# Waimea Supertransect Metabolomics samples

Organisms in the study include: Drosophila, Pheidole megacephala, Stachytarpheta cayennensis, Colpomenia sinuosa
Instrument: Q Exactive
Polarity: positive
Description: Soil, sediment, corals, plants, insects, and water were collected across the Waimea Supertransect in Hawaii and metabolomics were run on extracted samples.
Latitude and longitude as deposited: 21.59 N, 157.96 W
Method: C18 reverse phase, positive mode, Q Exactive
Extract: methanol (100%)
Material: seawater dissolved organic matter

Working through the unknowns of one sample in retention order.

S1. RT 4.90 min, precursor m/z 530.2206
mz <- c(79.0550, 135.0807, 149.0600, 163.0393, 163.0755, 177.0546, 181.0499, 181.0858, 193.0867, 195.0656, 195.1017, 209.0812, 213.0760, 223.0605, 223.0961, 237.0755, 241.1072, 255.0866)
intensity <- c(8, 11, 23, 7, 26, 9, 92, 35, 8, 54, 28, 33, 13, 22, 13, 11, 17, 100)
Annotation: Low-mass fragments fit 79.0550 C6H7+. Formula candidates: C28H36NO7S+, score 0.22; C22H37NNaO12+, score 0.11. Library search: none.

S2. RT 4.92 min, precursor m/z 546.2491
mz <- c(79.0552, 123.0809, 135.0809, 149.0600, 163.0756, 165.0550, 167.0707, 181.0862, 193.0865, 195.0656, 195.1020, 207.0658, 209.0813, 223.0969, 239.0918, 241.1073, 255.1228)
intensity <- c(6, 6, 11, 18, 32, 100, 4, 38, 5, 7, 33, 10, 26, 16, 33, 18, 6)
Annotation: Low-mass fragments fit 79.0552 C6H7+. Formula candidates: C32H36NO7+, score 0.49. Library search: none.

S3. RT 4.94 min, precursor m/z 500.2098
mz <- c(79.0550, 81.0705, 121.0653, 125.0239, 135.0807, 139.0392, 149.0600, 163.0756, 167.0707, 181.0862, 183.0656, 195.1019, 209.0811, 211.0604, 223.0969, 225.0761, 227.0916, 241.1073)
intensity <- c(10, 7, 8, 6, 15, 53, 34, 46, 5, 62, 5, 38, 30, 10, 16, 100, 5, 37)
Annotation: Low-mass fragments fit 125.0239 C6H5O3+, 81.0705 C6H9+, 79.0550 C6H7+. No confident formula. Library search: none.

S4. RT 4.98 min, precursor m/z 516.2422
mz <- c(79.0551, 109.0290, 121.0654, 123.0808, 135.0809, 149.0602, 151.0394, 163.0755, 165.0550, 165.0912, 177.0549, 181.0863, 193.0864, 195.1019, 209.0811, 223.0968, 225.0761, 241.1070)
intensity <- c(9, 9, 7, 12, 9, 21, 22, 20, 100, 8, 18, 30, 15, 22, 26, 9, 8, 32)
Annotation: Low-mass fragments fit 121.0654 C8H9O+, 109.0290 C6H5O2+, 79.0551 C6H7+. Formula candidates: C24H38NO11+, score 0.33; C28H38NO6S+, score 0.13. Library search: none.

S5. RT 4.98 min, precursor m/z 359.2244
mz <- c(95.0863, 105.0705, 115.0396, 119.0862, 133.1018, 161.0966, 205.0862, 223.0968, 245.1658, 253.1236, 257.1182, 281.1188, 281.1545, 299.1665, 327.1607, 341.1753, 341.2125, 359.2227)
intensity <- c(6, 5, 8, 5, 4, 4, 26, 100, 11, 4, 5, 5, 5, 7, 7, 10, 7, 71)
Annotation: Low-mass fragments fit 119.0862 C9H11+, 115.0396 C5H7O3+, 105.0705 C8H9+, 95.0863 C7H11+. No confident formula. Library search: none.

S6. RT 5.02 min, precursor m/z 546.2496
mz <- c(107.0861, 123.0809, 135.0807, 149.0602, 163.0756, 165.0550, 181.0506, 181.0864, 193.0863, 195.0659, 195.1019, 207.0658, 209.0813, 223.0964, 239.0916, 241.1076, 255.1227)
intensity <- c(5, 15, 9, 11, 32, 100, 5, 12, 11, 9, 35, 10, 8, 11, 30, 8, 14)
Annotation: Formula candidates: C32H36NO7+, score 0.49. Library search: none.

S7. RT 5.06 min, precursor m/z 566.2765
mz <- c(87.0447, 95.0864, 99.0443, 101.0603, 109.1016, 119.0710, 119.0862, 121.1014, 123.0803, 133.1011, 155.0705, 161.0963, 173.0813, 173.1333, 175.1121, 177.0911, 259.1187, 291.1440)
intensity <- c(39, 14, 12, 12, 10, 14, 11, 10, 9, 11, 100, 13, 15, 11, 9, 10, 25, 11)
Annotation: Low-mass fragments fit 173.1333 C13H17+, 133.1011 C10H13+, 121.1014 C9H13+, 119.0862 C9H11+, 119.0710 C5H11O3+, 109.1016 C8H13+, 101.0603 C5H9O2+, 95.0864 C7H11+, 87.0447 C4H7O2+. Formula candidates: C32H40NO8+, score 0.30. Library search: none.

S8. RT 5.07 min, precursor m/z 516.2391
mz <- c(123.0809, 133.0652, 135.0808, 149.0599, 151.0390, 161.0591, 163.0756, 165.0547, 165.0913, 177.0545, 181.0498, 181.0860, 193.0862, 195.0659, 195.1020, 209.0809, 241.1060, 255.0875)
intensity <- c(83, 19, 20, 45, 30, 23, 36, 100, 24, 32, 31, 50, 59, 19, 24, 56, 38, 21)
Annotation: No confident formula. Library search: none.

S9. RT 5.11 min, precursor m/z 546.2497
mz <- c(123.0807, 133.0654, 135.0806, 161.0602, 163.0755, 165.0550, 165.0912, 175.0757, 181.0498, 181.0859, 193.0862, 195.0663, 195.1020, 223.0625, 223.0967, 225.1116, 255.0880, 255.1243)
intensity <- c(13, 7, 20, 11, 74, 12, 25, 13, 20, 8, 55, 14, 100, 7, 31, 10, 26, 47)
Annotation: Formula candidates: C32H36NO7+, score 0.54. Top candidate: [M+H]+ of C32H35NO7. Under C32H36NO7+: main product ions: 255.1243 C13H19O5+, 255.0880 C12H15O6+, 223.0967 C12H15O4+, 195.1020 C11H15O3+, 195.0663 C10H11O4+, 193.0862 C11H13O3+, 181.0859 C10H13O3+, 181.0498 C9H9O4+, 175.0757 C11H11O2+, 165.0912 C10H13O2+, 165.0550 C9H9O3+, 163.0755 C10H11O2+, 161.0602 C10H9O2+, 135.0806 C9H11O+, 133.0654 C9H9O+, 123.0807 C8H11O+. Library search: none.

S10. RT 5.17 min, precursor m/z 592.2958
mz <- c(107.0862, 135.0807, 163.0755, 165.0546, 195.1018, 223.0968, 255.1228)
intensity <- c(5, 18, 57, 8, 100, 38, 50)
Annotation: Tentative composition C27H46NO13+. (p = 0.51).
Annotated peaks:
255.1228: C13H19O5+
223.0968: C12H15O4+
195.1018: C11H15O3+
165.0546: C9H9O3+
163.0755: C10H11O2+
135.0807: C9H11O+
107.0862: C8H11+

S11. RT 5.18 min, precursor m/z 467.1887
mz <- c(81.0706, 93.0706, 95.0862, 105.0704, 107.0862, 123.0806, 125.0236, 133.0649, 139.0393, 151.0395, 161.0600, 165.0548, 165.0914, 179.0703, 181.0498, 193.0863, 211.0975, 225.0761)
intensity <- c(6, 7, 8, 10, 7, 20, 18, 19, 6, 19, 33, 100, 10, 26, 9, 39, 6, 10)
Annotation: Low-mass fragments fit 107.0862 C8H11+, 105.0704 C8H9+, 95.0862 C7H11+, 93.0706 C7H9+, 81.0706 C6H9+. Formula candidates: C27H31O5S+, score 0.18. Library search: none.

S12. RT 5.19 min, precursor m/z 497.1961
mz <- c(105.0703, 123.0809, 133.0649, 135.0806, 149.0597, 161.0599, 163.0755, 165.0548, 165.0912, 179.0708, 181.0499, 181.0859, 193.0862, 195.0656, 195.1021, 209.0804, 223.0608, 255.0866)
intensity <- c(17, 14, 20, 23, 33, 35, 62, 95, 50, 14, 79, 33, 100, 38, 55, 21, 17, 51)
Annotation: Formula candidates: C31H29O6+, score 0.58. Under C31H29O6+: assigned ions: 255.0866 C12H15O6+, 223.0608 C11H11O5+, 195.1021 C11H15O3+, 195.0656 C10H11O4+, 193.0862 C11H13O3+, 181.0859 C10H13O3+, 181.0499 C9H9O4+, 179.0708 C10H11O3+, 165.0912 C10H13O2+, 165.0548 C9H9O3+, 163.0755 C10H11O2+, 161.0599 C10H9O2+, 149.0597 C9H9O2+, 135.0806 C9H11O+, 133.0649 C9H9O+, 123.0809 C8H11O+, 105.0703 C8H9+. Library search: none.

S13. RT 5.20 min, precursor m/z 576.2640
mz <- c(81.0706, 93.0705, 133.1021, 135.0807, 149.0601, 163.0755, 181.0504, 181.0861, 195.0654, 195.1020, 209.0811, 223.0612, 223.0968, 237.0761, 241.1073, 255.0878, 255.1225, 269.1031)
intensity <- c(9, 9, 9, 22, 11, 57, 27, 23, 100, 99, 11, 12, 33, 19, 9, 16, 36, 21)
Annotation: Low-mass fragments fit 133.1021 C10H13+, 93.0705 C7H9+, 81.0706 C6H9+. Formula candidates: C26H42NO13+, score 0.43. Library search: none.

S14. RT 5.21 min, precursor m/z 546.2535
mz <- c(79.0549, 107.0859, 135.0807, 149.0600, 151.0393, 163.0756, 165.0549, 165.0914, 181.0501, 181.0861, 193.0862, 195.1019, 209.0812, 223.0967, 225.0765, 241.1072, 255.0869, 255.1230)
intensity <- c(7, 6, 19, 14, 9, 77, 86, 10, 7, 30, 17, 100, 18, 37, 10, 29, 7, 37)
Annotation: Low-mass fragments fit 107.0859 C8H11+, 79.0549 C6H7+. Formula candidates: C25H40NO12+, score 0.42. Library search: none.

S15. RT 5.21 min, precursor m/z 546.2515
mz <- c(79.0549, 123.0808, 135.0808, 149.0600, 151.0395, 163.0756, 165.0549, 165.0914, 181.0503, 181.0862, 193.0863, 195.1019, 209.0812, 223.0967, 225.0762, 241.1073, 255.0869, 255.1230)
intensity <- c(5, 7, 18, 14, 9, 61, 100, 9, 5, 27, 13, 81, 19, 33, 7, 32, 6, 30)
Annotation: Low-mass fragments fit 79.0549 C6H7+. Formula candidates: C32H36NO7+, score 0.09. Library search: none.

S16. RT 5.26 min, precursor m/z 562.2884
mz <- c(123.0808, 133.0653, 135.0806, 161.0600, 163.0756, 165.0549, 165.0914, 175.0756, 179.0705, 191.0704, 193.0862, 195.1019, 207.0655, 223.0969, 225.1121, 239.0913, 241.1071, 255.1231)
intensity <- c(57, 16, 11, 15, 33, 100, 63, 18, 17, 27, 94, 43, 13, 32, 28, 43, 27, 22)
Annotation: Ion C26H44NO12+, likely [M+NH4]+ of C26H40O12; structure open. (p = 0.79).
Annotated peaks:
255.1231: C13H19O5+
241.1071: C12H17O5+
239.0913: C12H15O5+
225.1121: C12H17O4+
223.0969: C12H15O4+
207.0655: C11H11O4+
195.1019: C11H15O3+
193.0862: C11H13O3+
191.0704: C11H11O3+
179.0705: C10H11O3+
175.0756: C11H11O2+
165.0914: C10H13O2+
165.0549: C9H9O3+
163.0756: C10H11O2+
161.0600: C10H9O2+
135.0806: C9H11O+
133.0653: C9H9O+
123.0808: C8H11O+

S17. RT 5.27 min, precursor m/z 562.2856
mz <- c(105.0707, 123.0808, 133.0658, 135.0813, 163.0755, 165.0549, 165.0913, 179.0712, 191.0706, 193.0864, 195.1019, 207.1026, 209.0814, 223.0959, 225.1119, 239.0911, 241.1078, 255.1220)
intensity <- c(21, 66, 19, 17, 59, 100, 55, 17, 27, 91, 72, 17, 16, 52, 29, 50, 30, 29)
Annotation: Ion C26H44NO12+, likely [M+NH4]+ of C26H40O12; structure open. (p = 0.78).
Annotated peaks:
241.1078: C12H17O5+
209.0814: C11H13O4+
207.1026: C12H15O3+
195.1019: C11H15O3+
193.0864: C11H13O3+
191.0706: C11H11O3+
179.0712: C10H11O3+
165.0913: C10H13O2+
165.0549: C9H9O3+
163.0755: C10H11O2+
135.0813: C9H11O+
133.0658: C9H9O+
123.0808: C8H11O+
105.0707: C8H9+

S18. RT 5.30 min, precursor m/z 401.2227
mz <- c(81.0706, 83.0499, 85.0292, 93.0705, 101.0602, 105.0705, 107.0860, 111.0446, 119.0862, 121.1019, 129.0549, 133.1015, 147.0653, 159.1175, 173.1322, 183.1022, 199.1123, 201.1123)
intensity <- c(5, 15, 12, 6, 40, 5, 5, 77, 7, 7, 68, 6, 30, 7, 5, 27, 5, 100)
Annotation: Possibly a dimer of the ion at 201.1123. Low-mass fragments fit 159.1175 C12H15+, 133.1015 C10H13+, 121.1019 C9H13+, 119.0862 C9H11+, 111.0446 C6H7O2+, 107.0860 C8H11+, 101.0602 C5H9O2+, 93.0705 C7H9+, 85.0292 C4H5O2+, 83.0499 C5H7O+, 81.0706 C6H9+. No confident formula. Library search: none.

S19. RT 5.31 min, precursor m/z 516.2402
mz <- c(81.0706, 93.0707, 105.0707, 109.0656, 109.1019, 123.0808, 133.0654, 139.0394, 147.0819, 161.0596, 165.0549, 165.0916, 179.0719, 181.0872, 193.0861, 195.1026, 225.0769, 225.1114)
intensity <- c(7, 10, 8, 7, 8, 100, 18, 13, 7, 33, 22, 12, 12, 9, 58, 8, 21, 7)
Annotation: Low-mass fragments fit 109.1019 C8H13+, 109.0656 C7H9O+, 105.0707 C8H9+, 93.0707 C7H9+, 81.0706 C6H9+. Formula candidates: C31H34NO6+, score 0.16. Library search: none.

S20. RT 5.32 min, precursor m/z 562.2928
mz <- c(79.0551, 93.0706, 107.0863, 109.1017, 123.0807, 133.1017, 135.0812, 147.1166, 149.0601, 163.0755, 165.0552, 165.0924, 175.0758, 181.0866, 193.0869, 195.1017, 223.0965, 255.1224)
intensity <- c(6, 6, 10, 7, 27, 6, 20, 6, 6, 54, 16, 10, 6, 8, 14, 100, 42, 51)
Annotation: Low-mass fragments fit 165.0924 C10H13O2+, 147.1166 C11H15+, 135.0812 C9H11O+, 133.1017 C10H13+, 109.1017 C8H13+, 107.0863 C8H11+, 93.0706 C7H9+, 79.0551 C6H7+. No confident formula. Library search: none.

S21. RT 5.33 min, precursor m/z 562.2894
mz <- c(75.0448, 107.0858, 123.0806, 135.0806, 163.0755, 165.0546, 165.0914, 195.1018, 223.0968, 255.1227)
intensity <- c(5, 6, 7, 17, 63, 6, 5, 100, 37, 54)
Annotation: Tentative composition C26H44NO12+. (p = 0.67).
Annotated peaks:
255.1227: C13H19O5+
223.0968: C12H15O4+
195.1018: C11H15O3+
165.0914: C10H13O2+
165.0546: C9H9O3+
163.0755: C10H11O2+
135.0806: C9H11O+
123.0806: C8H11O+
107.0858: C8H11+
75.0448: C3H7O2+

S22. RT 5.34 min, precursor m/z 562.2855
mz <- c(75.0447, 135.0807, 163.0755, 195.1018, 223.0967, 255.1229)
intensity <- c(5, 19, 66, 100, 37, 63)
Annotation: Tentative composition C26H44NO12+. (p = 0.67).
Annotated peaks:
255.1229: C13H19O5+
223.0967: C12H15O4+
195.1018: C11H15O3+
163.0755: C10H11O2+
135.0807: C9H11O+
75.0447: C3H7O2+

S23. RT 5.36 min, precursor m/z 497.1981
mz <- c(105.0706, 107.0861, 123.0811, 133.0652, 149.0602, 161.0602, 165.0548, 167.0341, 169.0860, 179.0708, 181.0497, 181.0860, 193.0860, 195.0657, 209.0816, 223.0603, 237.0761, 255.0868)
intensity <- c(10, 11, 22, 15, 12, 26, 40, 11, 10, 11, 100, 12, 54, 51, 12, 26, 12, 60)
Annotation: Low-mass fragments fit 123.0811 C8H11O+, 107.0861 C8H11+, 105.0706 C8H9+. No confident formula. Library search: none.

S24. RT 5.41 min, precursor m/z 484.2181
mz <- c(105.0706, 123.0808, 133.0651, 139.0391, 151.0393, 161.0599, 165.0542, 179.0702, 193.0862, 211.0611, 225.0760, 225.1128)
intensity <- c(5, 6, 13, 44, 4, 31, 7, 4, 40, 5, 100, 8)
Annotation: Formula candidates: C23H34NO10+, score 0.84. Top candidate: [M+NH4]+ of C23H30O10. Under C23H34NO10+: assigned ions: 225.1128 C12H17O4+, 225.0760 C11H13O5+, 211.0611 C10H11O5+, 193.0862 C11H13O3+, 179.0702 C10H11O3+, 161.0599 C10H9O2+, 151.0393 C8H7O3+, 139.0391 C7H7O3+, 133.0651 C9H9O+, 123.0808 C8H11O+, 105.0706 C8H9+. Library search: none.

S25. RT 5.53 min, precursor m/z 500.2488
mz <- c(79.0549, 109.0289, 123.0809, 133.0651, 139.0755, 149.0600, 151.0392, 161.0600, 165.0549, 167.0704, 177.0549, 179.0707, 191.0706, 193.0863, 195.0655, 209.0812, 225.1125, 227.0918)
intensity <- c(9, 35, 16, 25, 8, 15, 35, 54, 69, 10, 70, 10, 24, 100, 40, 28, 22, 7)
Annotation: Tentative composition C22H39NNaO10+. Another ion of the same compound would help confirm this. (p = 0.55).
Annotated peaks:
227.0918: C11H15O5+
225.1125: C12H17O4+
209.0812: C11H13O4+
195.0655: C10H11O4+
193.0863: C11H13O3+
191.0706: C11H11O3+
179.0707: C10H11O3+
177.0549: C10H9O3+
167.0704: C9H11O3+
165.0549: C9H9O3+
161.0600: C10H9O2+
151.0392: C8H7O3+
149.0600: C9H9O2+
139.0755: C8H11O2+
133.0651: C9H9O+
123.0809: C8H11O+
109.0289: C6H5O2+
79.0549: C6H7+
